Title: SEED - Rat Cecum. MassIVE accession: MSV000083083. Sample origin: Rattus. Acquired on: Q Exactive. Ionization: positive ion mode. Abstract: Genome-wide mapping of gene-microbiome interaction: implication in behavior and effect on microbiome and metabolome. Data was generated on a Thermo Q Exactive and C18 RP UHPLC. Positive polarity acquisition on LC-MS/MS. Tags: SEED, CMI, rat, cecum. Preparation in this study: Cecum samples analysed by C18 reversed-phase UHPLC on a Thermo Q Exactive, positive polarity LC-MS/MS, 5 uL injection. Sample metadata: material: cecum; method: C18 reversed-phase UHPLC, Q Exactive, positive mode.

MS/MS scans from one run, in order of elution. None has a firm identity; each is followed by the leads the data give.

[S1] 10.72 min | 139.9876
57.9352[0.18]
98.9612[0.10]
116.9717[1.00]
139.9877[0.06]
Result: Reads as inorganic or metal-containing ion. Confidence 0.80.

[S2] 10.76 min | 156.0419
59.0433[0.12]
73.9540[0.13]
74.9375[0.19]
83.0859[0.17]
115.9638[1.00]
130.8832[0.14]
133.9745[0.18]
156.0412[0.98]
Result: Reads as inorganic or metal-containing ion. Confidence 0.80.

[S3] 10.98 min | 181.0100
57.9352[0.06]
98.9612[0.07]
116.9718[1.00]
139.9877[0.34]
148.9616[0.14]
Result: Reads as inorganic or metal-containing ion. Confidence 0.80.

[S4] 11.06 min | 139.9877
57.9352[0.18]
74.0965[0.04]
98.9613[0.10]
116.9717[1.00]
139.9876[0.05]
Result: Reads as inorganic or metal-containing ion. Confidence 0.80.

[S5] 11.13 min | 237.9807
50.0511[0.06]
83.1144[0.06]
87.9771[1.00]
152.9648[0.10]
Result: Reads as inorganic or metal-containing ion. Confidence 0.65.

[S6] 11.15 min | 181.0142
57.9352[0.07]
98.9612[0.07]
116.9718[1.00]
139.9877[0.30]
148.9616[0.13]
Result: Reads as inorganic or metal-containing ion. Confidence 0.80.

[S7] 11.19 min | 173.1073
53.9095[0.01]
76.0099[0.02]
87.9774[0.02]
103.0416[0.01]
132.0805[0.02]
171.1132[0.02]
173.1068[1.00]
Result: Ion formula probably C11H13N2+.

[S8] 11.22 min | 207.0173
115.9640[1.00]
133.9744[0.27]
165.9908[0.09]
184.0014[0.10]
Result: Reads as inorganic or metal-containing ion. Confidence 0.80.
